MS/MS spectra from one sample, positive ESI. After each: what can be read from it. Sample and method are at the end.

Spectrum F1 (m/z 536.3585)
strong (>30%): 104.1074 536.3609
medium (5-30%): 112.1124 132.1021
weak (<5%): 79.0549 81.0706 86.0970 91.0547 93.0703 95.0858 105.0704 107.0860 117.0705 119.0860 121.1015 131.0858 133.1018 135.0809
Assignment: Likely LDGCC 20:5, CCC=CCC=CCC=CCC=CCC=CCCCC(=O)OCC(O)COC(OCC[N+](C)(C)C)C(=O)[O-] or a close isomer (C30H49NO7, [M+H]+). A better scan would help confirm this. RT 10.0 min.
Ranked candidates for C30H49NO7 [M+H]+: LDGCC 20:5, CCC=CCC=CCC=CCC=CCC=CCCCC(=O)OCC(O)COC(OCC[N+](C)(C)C)C(=O)[O-]: 0.19 | not listed: 0.81
Peak formulas, by exact mass: 104.1074 = C5H14NO+ | 112.1124 = C7H14N+ | 132.1021 = C6H14NO2+ | 536.3609 = C30H50NO7+ precursor

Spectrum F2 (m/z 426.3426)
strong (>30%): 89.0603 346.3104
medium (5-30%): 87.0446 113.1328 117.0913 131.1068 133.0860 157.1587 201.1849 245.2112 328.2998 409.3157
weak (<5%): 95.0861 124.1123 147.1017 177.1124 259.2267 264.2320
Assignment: Likely formula C21H44O7 ([M+NH4]+, ion C21H48NO7+). Likely class: Organooxygen compounds. RT 9.8 min.
Peak formulas, by exact mass: 87.0446 = C4H7O2+ | 89.0603 = C4H9O2+ | 113.1328 = C8H17+ | 117.0913 = C6H13O2+ | 131.1068 = C7H15O2+ | 133.0860 = C6H13O3+ | 157.1587 = C10H21O+ | 177.1124 = C8H17O4+ | 201.1849 = C12H25O2+ | 409.3157 = C21H45O7+

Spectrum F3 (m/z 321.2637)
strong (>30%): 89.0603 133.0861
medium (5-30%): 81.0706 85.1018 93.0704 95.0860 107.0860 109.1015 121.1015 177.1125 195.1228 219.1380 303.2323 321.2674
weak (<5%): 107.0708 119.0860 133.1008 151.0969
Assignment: [M+H]+ of C17H36O5; a weak lead is 2-[2-[2-(2-nonoxyethoxy)ethoxy]ethoxy]ethanol, CCCCCCCCCOCCOCCOCCOCCO or something close to it. Likely class: Organooxygen compounds. RT 10.1 min.
Ranked candidates for C17H36O5 [M+H]+: 2-[2-[2-(2-nonoxyethoxy)ethoxy]ethoxy]ethanol, CCCCCCCCCOCCOCCOCCOCCO: 0.20 | not listed: 0.80
Peak formulas, by exact mass: 81.0706 = C6H9+ | 85.1018 = C6H13+ | 93.0704 = C7H9+ | 95.0860 = C7H11+ | 107.0708 = C4H11O3+ | 107.0860 = C8H11+ | 109.1015 = C8H13+ | 119.0860 = C9H11+ | 121.1015 = C9H13+ | 133.1008 = C10H13+ | 151.0969 = C6H15O4+ | 195.1228 = C8H19O5+ | 321.2674 = C17H37O5+ precursor

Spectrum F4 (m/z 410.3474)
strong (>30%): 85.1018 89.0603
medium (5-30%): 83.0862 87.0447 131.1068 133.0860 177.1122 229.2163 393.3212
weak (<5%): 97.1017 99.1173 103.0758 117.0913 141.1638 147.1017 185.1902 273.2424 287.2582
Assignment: [M+NH4]+ of C21H44O6; a weak lead is 2-[2-[2-[2-(2-undecoxyethoxy)ethoxy]ethoxy]ethoxy]ethanol, CCCCCCCCCCCOCCOCCOCCOCCOCCO or something close to it. Likely class: Organooxygen compounds. RT 10.5 min.
Peak formulas, by exact mass: 83.0862 = C6H11+ | 85.1018 = C6H13+ | 87.0447 = C4H7O2+ | 131.1068 = C7H15O2+ | 147.1017 = C7H15O3+ | 393.3212 = C21H45O6+

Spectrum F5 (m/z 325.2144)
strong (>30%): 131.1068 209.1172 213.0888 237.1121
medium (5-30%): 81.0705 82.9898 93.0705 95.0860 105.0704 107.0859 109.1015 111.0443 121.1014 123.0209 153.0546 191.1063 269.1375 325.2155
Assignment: Best ion formula, uncertain: C15H34O5P+. A better scan would help confirm this. Much of the strong signal is not assigned to this ion. RT 10.0 min.

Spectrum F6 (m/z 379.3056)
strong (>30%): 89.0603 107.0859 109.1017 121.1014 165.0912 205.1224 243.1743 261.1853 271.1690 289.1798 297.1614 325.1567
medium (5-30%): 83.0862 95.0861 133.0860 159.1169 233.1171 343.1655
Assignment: Best ion formula, uncertain: C20H43O6+. The call may need more than this one scan. RT 10.2 min.
Ranked candidates for C20H42O6 [M+H]+: 2-[2-[2-[2-(2-decoxyethoxy)ethoxy]ethoxy]ethoxy]ethanol, CCCCCCCCCCOCCOCCOCCOCCOCCO: 0.20 | not listed: 0.80
Peak formulas, by exact mass: 83.0862 = C6H11+ | 89.0603 = C4H9O2+ | 95.0861 = C7H11+ | 107.0859 = C8H11+ | 109.1017 = C8H13+ | 121.1014 = C9H13+ | 133.0860 = C6H13O3+ | 159.1169 = C12H15+ | 165.0912 = C10H13O2+

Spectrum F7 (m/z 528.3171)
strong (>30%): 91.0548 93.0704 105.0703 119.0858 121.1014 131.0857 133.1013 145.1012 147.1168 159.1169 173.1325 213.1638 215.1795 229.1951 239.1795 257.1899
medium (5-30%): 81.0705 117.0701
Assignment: Best ion formula, uncertain: C27H46NO9+. RT 9.8 min.
Peak formulas, by exact mass: 81.0705 = C6H9+ | 91.0548 = C7H7+ | 93.0704 = C7H9+ | 105.0703 = C8H9+ | 117.0701 = C9H9+ | 119.0858 = C9H11+ | 121.1014 = C9H13+ | 131.0857 = C10H11+ | 133.1013 = C10H13+ | 145.1012 = C11H13+ | 147.1168 = C11H15+ | 159.1169 = C12H15+ | 173.1325 = C13H17+ | 213.1638 = C16H21+ | 215.1795 = C16H23+ | 229.1951 = C17H25+ | 239.1795 = C18H23+ | 257.1899 = C18H25O+

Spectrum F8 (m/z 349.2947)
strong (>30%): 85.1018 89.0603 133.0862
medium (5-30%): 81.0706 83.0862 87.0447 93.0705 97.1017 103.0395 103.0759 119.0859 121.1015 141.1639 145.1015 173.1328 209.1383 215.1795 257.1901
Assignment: Likely formula C19H40O5 ([M+H]+, ion C19H41O5+). Likely class: Organooxygen compounds. RT 10.4 min.
Ranked candidates for C19H40O5 [M+H]+: CCCCCCCCCCOCCOCCOCCOCC(C)O (in silico): 0.08 | CCCCCCCCCCOCC(C)OCCOCCOCCO (in silico): 0.03 | CCCCCCCCCCOCCOCCOCCOCCCO (in silico): 0.03 | not listed: 0.86
Peak formulas, by exact mass: 81.0706 = C6H9+ | 83.0862 = C6H11+ | 85.1018 = C6H13+ | 87.0447 = C4H7O2+ | 93.0705 = C7H9+ | 97.1017 = C7H13+ | 103.0395 = C4H7O3+ | 103.0759 = C5H11O2+ | 119.0859 = C9H11+ | 121.1015 = C9H13+ | 141.1639 = C10H21+ | 145.1015 = C11H13+ | 173.1328 = C13H17+ | 209.1383 = C9H21O5+

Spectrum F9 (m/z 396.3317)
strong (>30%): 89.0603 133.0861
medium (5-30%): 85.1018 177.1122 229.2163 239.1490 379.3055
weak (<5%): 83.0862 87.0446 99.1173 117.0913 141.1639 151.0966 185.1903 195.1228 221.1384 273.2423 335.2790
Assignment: [M+NH4]+ of C20H42O6; a weak lead is 2-[2-[2-[2-(2-decoxyethoxy)ethoxy]ethoxy]ethoxy]ethanol, CCCCCCCCCCOCCOCCOCCOCCOCCO or something close to it. Likely class: Organooxygen compounds. RT 10.4 min.
Ranked candidates for C20H42O6 [M+NH4]+: 2-[2-[2-[2-(2-decoxyethoxy)ethoxy]ethoxy]ethoxy]ethanol, CCCCCCCCCCOCCOCCOCCOCCOCCO: 0.52 | CCCCC(C)CCCCOCCOCCOCCOCCOCCO: 0.06 | CCCCCCC(C)CCOCCOCCOCCOCCOCCO: 0.05 | CC(C)CCCCCCCOCCOCCOCCOCCOCCO: 0.04 | CCCCCC(C)CCCOCCOCCOCCOCCOCCO: 0.04 | not listed: 0.29
Peak formulas, by exact mass: 85.1018 = C6H13+ | 89.0603 = C4H9O2+ | 133.0861 = C6H13O3+ | 177.1122 = C8H17O4+ | 239.1490 = C10H23O6+ | 379.3055 = C20H43O6+

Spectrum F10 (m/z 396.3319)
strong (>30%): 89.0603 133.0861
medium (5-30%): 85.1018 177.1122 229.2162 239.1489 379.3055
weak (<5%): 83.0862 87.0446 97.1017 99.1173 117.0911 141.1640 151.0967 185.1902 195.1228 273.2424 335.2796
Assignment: [M+NH4]+ of C20H42O6; a weak lead is 2-[2-[2-[2-(2-decoxyethoxy)ethoxy]ethoxy]ethoxy]ethanol, CCCCCCCCCCOCCOCCOCCOCCOCCO or something close to it. Likely class: Organooxygen compounds. RT 10.3 min.
Ranked candidates for C20H42O6 [M+NH4]+: 2-[2-[2-[2-(2-decoxyethoxy)ethoxy]ethoxy]ethoxy]ethanol, CCCCCCCCCCOCCOCCOCCOCCOCCO: 0.51 | CCCCC(C)CCCCOCCOCCOCCOCCOCCO: 0.06 | CCCCCCC(C)CCOCCOCCOCCOCCOCCO: 0.05 | CC(C)CCCCCCCOCCOCCOCCOCCOCCO: 0.04 | CCCCCC(C)CCCOCCOCCOCCOCCOCCO: 0.04 | not listed: 0.30
Peak formulas, by exact mass: 85.1018 = C6H13+ | 89.0603 = C4H9O2+ | 133.0861 = C6H13O3+ | 177.1122 = C8H17O4+ | 239.1489 = C10H23O6+ | 379.3055 = C20H43O6+

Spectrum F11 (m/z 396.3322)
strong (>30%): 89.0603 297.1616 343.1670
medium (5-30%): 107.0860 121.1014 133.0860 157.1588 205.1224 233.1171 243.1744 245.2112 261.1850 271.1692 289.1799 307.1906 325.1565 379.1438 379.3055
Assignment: Likely formula C20H42O6 ([M+NH4]+, ion C20H46NO6+). RT 10.1 min.

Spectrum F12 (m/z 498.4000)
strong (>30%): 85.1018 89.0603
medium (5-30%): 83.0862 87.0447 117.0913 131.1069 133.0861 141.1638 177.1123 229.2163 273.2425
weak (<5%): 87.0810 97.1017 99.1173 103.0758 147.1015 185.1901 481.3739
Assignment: [M+NH4]+ of C25H52O8; a weak lead is CCCCCCCCCCCOCCOCCOCCOCCOCCOCCOCCO or something close to it. Likely class: Organooxygen compounds. RT 10.4 min.
Peak formulas, by exact mass: 83.0862 = C6H11+ | 85.1018 = C6H13+ | 87.0447 = C4H7O2+ | 89.0603 = C4H9O2+ | 99.1173 = C7H15+ | 117.0913 = C6H13O2+ | 131.1069 = C7H15O2+ | 133.0861 = C6H13O3+ | 141.1638 = C10H21+ | 177.1123 = C8H17O4+ | 185.1901 = C12H25O+ | 229.2163 = C14H29O2+ | 273.2425 = C16H33O3+ | 481.3739 = C25H53O8+

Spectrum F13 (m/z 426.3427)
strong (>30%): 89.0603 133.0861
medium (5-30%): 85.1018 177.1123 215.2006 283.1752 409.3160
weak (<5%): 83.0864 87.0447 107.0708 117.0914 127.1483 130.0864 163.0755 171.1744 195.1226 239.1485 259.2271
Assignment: [M+NH4]+ of C21H44O7; best candidate, uncertain: CCCCCCCCCOCCOCCOCCOCCOCCOCCO. Likely class: Organooxygen compounds. RT 10.0 min.
Ranked candidates for C21H44O7 [M+NH4]+: CCCCCCCCCOCCOCCOCCOCCOCCOCCO: 0.66 | not listed: 0.34
Peak formulas, by exact mass: 85.1018 = C6H13+ | 89.0603 = C4H9O2+ | 133.0861 = C6H13O3+ | 177.1123 = C8H17O4+ | 215.2006 = C13H27O2+ | 283.1752 = C12H27O7+ | 409.3160 = C21H45O7+

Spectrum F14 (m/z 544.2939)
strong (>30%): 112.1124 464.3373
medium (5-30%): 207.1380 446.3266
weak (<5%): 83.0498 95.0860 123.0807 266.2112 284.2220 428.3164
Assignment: Best ion formula, uncertain: C27H46NO8S+. RT 9.9 min.
Peak formulas, by exact mass: 112.1124 = C7H14N+ | 207.1380 = C13H19O2+ | 446.3266 = C27H44NO4+ | 464.3373 = C27H46NO5+

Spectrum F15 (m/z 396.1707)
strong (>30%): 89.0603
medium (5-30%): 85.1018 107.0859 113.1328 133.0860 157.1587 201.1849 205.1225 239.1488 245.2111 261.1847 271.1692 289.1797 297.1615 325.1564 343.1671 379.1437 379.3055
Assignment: Best ion formula, uncertain: C18H32Cl2NO4+. RT 10.1 min.
Peak formulas, by exact mass: 85.1018 = C6H13+ | 107.0859 = C8H11+ | 113.1328 = C8H17+ | 157.1587 = C10H21O+ | 201.1849 = C12H25O2+ | 205.1225 = C13H17O2+ | 245.2111 = C14H29O3+ | 261.1847 = C17H25O2+ | 297.1615 = C17H26ClO2+ | 379.1437 = C18H29Cl2O4+

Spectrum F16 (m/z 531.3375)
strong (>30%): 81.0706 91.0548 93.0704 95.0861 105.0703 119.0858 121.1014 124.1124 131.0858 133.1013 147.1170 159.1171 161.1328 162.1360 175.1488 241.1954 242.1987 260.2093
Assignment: Best ion formula, uncertain: C27H48NO9+. The selected precursor is its M+1 isotope peak. RT 9.8 min.

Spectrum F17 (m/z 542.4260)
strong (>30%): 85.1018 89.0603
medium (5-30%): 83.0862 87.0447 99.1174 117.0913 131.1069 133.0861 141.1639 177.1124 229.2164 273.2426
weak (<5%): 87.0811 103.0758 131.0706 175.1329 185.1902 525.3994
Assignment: [M+NH4]+ of C27H56O9; a weak lead is CCCCCCCCCCCOCCOCCOCCOCCOCCOCCOCCOCCO or something close to it. Likely class: Organooxygen compounds. RT 10.4 min.
Peak formulas, by exact mass: 83.0862 = C6H11+ | 85.1018 = C6H13+ | 87.0447 = C4H7O2+ | 89.0603 = C4H9O2+ | 99.1174 = C7H15+ | 117.0913 = C6H13O2+ | 131.1069 = C7H15O2+ | 133.0861 = C6H13O3+ | 141.1639 = C10H21+ | 177.1124 = C8H17O4+ | 185.1902 = C12H25O+ | 229.2164 = C14H29O2+ | 273.2426 = C16H33O3+

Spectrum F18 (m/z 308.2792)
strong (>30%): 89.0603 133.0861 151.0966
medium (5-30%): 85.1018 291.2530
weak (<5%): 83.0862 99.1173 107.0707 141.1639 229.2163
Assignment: [M+NH4]+ of C16H34O4; a weak lead is 2-[2-(2-decoxyethoxy)ethoxy]ethanol, CCCCCCCCCCOCCOCCOCCO or something close to it. Likely class: Organooxygen compounds. RT 10.4 min.
Ranked candidates for C16H34O4 [M+NH4]+: 2-[2-(2-decoxyethoxy)ethoxy]ethanol, CCCCCCCCCCOCCOCCOCCO: 0.56 | 2-[2-[2-(8-methylnonoxy)ethoxy]ethoxy]ethanol, CC(C)CCCCCCCOCCOCCOCCO: 0.11 | not listed: 0.33
Peak formulas, by exact mass: 85.1018 = C6H13+ | 107.0707 = C4H11O3+ | 151.0966 = C6H15O4+ | 291.2530 = C16H35O4+

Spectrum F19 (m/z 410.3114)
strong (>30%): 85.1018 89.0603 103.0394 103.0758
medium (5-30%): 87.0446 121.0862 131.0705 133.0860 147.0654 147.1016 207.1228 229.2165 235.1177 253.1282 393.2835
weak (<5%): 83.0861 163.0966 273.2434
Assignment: [M+NH4]+ of C20H40O7; a weak lead is 2-[2-[2-[2-(2-decoxyethoxy)ethoxy]ethoxy]ethoxy]acetic acid, CCCCCCCCCCOCCOCCOCCOCCOCC(=O)O or something close to it. Likely class: Carboxylic acids and derivatives. RT 10.3 min.
Ranked candidates for C20H40O7 [M+NH4]+: 2-[2-[2-[2-(2-decoxyethoxy)ethoxy]ethoxy]ethoxy]acetic acid, CCCCCCCCCCOCCOCCOCCOCCOCC(=O)O: 0.63 | not listed: 0.37
Peak formulas, by exact mass: 83.0861 = C6H11+ | 85.1018 = C6H13+ | 87.0446 = C4H7O2+ | 89.0603 = C4H9O2+ | 103.0394 = C4H7O3+ | 103.0758 = C5H11O2+ | 121.0862 = C5H13O3+ | 131.0705 = C6H11O3+ | 133.0860 = C6H13O3+ | 147.0654 = C6H11O4+ | 147.1016 = C7H15O3+ | 207.1228 = C9H19O5+ | 229.2165 = C14H29O2+ | 253.1282 = C10H21O7+

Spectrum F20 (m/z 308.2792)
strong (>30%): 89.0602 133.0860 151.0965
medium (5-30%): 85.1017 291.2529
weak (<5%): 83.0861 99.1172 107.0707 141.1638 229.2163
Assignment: [M+NH4]+ of C16H34O4; a weak lead is 2-[2-(2-decoxyethoxy)ethoxy]ethanol, CCCCCCCCCCOCCOCCOCCO or something close to it. Likely class: Organooxygen compounds. RT 10.3 min.
Ranked candidates for C16H34O4 [M+NH4]+: 2-[2-(2-decoxyethoxy)ethoxy]ethanol, CCCCCCCCCCOCCOCCOCCO: 0.56 | 2-[2-[2-(8-methylnonoxy)ethoxy]ethoxy]ethanol, CC(C)CCCCCCCOCCOCCOCCO: 0.11 | not listed: 0.33
Peak formulas, by exact mass: 85.1017 = C6H13+ | 107.0707 = C4H11O3+ | 151.0965 = C6H15O4+ | 291.2529 = C16H35O4+

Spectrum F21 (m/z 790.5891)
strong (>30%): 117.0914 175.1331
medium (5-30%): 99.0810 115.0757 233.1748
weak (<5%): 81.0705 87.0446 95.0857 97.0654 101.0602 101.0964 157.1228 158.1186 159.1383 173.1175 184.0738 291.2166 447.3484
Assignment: Likely CC(O)COC(C)COC(C)COC(C)COC(C)COC(C)COC(C)COC(C)COC(C)COC(C)COC(C)COC(C)COC(C)CO (C39H80O14, [M+NH4]+). Likely class: Organooxygen compounds. RT 10.1 min.
Ranked candidates for C39H80O14 [M+NH4]+: CC(O)COC(C)COC(C)COC(C)COC(C)COC(C)COC(C)COC(C)COC(C)COC(C)COC(C)COC(C)COC(C)CO: 0.76 | not listed: 0.24
Peak formulas, by exact mass: 99.0810 = C6H11O+ | 101.0964 = C6H13O+ | 115.0757 = C6H11O2+ | 117.0914 = C6H13O2+ | 175.1331 = C9H19O3+ | 233.1748 = C12H25O4+

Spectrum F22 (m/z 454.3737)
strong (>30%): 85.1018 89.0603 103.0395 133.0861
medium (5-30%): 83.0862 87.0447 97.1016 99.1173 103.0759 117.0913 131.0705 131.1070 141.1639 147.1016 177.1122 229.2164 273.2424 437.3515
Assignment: [M+NH4]+ of C23H48O7; a weak lead is CCCCCCCCCCCOCCOCCOCCOCCOCCOCCO or something close to it. Likely class: Organooxygen compounds. RT 10.3 min.
Peak formulas, by exact mass: 83.0862 = C6H11+ | 85.1018 = C6H13+ | 87.0447 = C4H7O2+ | 89.0603 = C4H9O2+ | 97.1016 = C7H13+ | 99.1173 = C7H15+ | 103.0395 = C4H7O3+ | 103.0759 = C5H11O2+ | 117.0913 = C6H13O2+ | 131.0705 = C6H11O3+ | 131.1070 = C7H15O2+ | 133.0861 = C6H13O3+ | 141.1639 = C10H21+ | 147.1016 = C7H15O3+ | 177.1122 = C8H17O4+ | 229.2164 = C14H29O2+

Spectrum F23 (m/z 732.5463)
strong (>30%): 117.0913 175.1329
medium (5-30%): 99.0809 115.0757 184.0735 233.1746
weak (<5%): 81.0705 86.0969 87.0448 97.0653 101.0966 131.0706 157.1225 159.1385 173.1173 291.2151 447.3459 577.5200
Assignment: Likely PPG (12), CC(O)COC(C)COC(C)COC(C)COC(C)COC(C)COC(C)COC(C)COC(C)COC(C)COC(C)COC(C)CO (C36H74O13, [M+NH4]+). Likely class: Organooxygen compounds. RT 9.8 min.
Ranked candidates for C36H74O13 [M+NH4]+: PPG (12), CC(O)COC(C)COC(C)COC(C)COC(C)COC(C)COC(C)COC(C)COC(C)COC(C)COC(C)COC(C)CO: 0.89 | not listed: 0.11
Peak formulas, by exact mass: 97.0653 = C6H9O+ | 99.0809 = C6H11O+ | 115.0757 = C6H11O2+ | 117.0913 = C6H13O2+ | 175.1329 = C9H19O3+ | 184.0735 = C9H12O4+• | 233.1746 = C12H25O4+

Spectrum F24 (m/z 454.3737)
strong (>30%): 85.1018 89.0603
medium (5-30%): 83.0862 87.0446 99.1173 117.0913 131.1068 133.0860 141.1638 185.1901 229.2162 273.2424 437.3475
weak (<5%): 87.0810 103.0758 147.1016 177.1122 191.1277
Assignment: [M+NH4]+ of C23H48O7; a weak lead is CCCCCCCCCCCOCCOCCOCCOCCOCCOCCO or something close to it. Likely class: Organooxygen compounds. RT 10.4 min.
Peak formulas, by exact mass: 83.0862 = C6H11+ | 85.1018 = C6H13+ | 87.0446 = C4H7O2+ | 89.0603 = C4H9O2+ | 99.1173 = C7H15+ | 117.0913 = C6H13O2+ | 131.1068 = C7H15O2+ | 133.0860 = C6H13O3+ | 141.1638 = C10H21+ | 177.1122 = C8H17O4+ | 185.1901 = C12H25O+ | 229.2162 = C14H29O2+ | 437.3475 = C23H49O7+

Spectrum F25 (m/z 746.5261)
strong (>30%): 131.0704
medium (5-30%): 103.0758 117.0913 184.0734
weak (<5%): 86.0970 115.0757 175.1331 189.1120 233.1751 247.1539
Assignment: Likely formula C36H72O14 ([M+NH4]+, ion C36H76NO14+). RT 9.8 min.
Ranked candidates for C36H72O14 [M+NH4]+: CC(O)COC(C)COC(C)COC(C)COC(C)COC(C)COC(C)COC(C)COC(C)COC(C)COC(C)COC(C)C(=O)O (in silico): 0.10 | CC(O)COC(C)COC(C)COC(C)COC(C)COC(C)COC(C)COC(C)COC(C)COC(C)COC(C)COCCC(=O)O: 0.05 | not listed: 0.85
Peak formulas, by exact mass: 103.0758 = C5H11O2+ | 117.0913 = C6H13O2+ | 131.0704 = C6H11O3+ | 175.1331 = C9H19O3+ | 184.0734 = C9H12O4+•

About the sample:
Source given for the study: environmental samples
MS platform: Q Exactive
Preparation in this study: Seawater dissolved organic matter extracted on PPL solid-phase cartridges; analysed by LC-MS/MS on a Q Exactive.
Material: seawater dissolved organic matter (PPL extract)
Extract: PPL solid phase extraction
Setting: coastal survey (SMART)
Dataset: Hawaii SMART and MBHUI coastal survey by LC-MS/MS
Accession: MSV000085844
